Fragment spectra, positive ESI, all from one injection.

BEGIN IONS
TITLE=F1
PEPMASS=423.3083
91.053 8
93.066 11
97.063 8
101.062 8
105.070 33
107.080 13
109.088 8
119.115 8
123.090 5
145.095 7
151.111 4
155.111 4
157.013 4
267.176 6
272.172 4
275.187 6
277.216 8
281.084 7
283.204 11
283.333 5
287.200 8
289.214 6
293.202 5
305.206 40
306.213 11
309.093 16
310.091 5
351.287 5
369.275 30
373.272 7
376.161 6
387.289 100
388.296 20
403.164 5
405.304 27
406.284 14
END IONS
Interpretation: Tentative formulas, best first: C21H39N6O3+ (score 0.35, explains 85%). Losses from the precursor: 3 H2O to 369.275. Low-mass fragments fit 145.095 C6H13N2O2+. Eluted at 17.2 min.

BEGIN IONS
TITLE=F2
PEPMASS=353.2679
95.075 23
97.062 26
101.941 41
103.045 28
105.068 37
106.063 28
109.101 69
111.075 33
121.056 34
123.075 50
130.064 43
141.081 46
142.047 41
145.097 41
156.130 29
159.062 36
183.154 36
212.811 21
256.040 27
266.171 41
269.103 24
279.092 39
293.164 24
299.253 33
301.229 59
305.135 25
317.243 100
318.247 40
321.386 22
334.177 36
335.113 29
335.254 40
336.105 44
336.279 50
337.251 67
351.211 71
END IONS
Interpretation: Losses from the precursor: H2O to 335.254, 2 H2O to 317.243. Low-mass fragments fit 109.101 C8H13+. Eluted at 17.9 min.

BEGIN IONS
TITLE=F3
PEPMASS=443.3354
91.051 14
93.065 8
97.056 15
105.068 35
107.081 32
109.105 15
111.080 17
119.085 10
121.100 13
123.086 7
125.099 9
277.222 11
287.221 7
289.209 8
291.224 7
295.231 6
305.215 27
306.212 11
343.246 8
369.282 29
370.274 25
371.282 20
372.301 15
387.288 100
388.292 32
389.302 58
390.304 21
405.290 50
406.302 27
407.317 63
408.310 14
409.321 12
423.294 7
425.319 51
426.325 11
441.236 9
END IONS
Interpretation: Losses from the precursor: H2O to 425.319, 3 H2O to 389.302. Eluted at 18.4 min.

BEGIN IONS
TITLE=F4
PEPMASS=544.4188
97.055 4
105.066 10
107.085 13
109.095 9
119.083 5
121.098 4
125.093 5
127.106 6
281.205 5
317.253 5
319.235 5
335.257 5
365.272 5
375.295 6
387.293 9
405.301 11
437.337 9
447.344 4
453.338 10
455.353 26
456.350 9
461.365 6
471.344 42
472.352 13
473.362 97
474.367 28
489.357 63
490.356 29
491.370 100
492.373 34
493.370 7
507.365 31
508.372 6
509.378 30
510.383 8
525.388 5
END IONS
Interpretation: Ion C30H58NO7+, likely [M+NH4]+ of C30H54O7; structure open. (p = 0.82). Eluted at 18.1 min.
Peak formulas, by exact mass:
  107.085 C8H11+
  119.083 C9H11+
  447.344 C28H47O4+
  455.353 C30H47O3+
  456.350 C29H46NO3+
  461.365 C29H49O4+
  473.362 C30H49O4+
  491.370 C30H51O5+
  509.378 C30H53O6+

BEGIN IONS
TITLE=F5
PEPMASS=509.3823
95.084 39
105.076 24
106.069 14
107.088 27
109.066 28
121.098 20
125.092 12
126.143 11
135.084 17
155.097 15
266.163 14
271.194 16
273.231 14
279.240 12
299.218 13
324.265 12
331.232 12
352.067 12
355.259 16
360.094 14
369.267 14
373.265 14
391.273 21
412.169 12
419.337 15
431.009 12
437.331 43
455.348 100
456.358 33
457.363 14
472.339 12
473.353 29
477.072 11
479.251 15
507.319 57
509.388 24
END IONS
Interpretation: Ion formula probably C30H53O6+. Much of the strong signal is not assigned to this ion. Eluted at 18.2 min.

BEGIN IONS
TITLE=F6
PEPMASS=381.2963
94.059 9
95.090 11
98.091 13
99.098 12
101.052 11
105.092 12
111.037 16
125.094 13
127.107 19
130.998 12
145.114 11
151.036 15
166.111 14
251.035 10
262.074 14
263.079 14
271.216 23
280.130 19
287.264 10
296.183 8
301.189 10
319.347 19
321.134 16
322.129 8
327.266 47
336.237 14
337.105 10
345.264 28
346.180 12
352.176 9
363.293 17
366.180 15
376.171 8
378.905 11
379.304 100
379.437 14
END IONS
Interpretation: Losses from the precursor: C2H7N to 336.237. Low-mass fragments fit 105.092 C5H13O2+. Eluted at 17.5 min.

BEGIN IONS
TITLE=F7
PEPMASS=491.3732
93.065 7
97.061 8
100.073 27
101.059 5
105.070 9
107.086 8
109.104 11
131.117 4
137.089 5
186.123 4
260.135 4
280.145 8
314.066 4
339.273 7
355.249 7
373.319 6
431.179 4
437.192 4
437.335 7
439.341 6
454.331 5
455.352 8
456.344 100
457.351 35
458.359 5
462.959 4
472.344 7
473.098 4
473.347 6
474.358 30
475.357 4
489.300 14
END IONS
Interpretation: Ion formula probably C30H51O5+. Another ion of the same compound would help confirm this. Much of the strong signal is not assigned to this ion. Eluted at 18.2 min.

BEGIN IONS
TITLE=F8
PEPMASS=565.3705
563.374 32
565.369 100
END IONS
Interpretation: Ion formula probably C30H54NaO8+. Another ion of the same compound would help confirm this. Eluted at 17.4 min.

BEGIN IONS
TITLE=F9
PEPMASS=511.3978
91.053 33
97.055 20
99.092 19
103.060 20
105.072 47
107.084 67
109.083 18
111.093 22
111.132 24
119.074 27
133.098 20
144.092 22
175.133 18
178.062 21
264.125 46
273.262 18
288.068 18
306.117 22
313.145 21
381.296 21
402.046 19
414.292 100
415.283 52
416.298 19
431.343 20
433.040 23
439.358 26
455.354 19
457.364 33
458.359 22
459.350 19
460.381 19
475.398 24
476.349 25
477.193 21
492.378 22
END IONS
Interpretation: Losses from the precursor: 3 H2O to 457.364. Low-mass fragments fit 111.093 C6H11N2+, 99.092 C5H11N2+. Eluted at 17.2 min.

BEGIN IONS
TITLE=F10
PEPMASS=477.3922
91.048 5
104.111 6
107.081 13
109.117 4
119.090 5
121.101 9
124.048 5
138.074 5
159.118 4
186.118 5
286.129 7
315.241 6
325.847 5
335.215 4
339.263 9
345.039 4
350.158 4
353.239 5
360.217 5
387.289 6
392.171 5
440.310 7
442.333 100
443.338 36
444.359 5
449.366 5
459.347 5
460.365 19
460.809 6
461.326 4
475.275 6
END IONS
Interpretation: Losses from the precursor: NH3 to 460.365. Low-mass fragments fit 121.101 C9H13+. Eluted at 17.7 min.

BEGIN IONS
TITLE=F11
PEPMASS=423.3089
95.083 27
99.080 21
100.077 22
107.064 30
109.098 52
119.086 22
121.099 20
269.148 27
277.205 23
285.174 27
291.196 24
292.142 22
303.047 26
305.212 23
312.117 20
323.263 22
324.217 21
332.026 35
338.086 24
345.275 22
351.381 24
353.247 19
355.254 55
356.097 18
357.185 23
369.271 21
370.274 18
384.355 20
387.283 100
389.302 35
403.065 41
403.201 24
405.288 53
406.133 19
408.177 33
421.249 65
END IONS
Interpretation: Losses from the precursor: 2 H2O to 387.283. Low-mass fragments fit 100.077 C5H10NO+. Eluted at 18.4 min.

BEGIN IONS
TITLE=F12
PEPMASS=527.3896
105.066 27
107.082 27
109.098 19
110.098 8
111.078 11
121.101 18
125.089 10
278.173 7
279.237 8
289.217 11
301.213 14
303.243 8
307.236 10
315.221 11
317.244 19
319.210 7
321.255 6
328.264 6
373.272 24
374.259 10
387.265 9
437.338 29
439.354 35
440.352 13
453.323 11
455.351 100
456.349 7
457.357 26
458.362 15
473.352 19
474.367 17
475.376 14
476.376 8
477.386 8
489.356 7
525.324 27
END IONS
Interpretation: Ion formula probably C30H55O7+. Another ion of the same compound would help confirm this. Eluted at 18.0 min.

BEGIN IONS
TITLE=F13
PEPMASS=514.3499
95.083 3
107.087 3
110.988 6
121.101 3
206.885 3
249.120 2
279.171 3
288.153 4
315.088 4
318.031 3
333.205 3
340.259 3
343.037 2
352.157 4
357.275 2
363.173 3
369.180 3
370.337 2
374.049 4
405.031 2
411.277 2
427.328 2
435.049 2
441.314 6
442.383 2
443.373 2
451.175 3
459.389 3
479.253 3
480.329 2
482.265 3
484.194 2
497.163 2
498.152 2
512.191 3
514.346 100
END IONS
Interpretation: Composition C29H49NNaO5+; not identified further. Another ion of the same compound would help confirm this. Eluted at 18.1 min.

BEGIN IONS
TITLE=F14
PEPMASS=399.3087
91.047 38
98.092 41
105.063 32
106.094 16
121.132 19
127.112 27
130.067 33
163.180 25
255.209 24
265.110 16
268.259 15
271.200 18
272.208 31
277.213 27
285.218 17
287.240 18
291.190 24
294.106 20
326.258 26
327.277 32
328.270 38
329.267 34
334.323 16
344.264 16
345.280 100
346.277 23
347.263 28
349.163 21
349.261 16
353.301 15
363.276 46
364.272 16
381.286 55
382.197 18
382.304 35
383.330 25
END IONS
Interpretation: Losses from the precursor: H2O + NH3 to 364.272, CH2O2 to 353.301. Eluted at 17.5 min.

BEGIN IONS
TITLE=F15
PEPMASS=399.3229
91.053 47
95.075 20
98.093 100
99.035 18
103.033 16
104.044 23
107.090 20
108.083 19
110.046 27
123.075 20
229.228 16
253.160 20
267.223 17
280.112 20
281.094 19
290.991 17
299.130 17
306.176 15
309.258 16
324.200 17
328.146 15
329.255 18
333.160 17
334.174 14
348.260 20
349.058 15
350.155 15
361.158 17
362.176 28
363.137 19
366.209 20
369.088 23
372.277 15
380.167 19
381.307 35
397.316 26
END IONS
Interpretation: Losses from the precursor: H2O to 381.307. Eluted at 17.2 min.

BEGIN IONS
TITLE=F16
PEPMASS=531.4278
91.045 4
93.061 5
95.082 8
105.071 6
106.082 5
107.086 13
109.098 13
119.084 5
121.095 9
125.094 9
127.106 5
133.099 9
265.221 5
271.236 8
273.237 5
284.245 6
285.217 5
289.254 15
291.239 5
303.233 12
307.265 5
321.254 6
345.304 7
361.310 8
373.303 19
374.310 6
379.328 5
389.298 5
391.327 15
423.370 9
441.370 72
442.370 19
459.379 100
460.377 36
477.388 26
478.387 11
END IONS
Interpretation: Low-mass fragments fit 121.095 C4H13N2O2+, 107.086 C8H11+. Eluted at 17.6 min.

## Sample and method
Sample origin: Bacteria (unidentified marine isolate)
MS platform: micrOTOF-Q II
Preparation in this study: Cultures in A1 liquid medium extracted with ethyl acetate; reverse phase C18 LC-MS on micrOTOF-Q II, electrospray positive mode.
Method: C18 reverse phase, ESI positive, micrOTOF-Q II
Medium: A1 liquid medium
Insecticidal activity class: C
Extract: ethyl acetate
Material: bacterial culture extract
Study: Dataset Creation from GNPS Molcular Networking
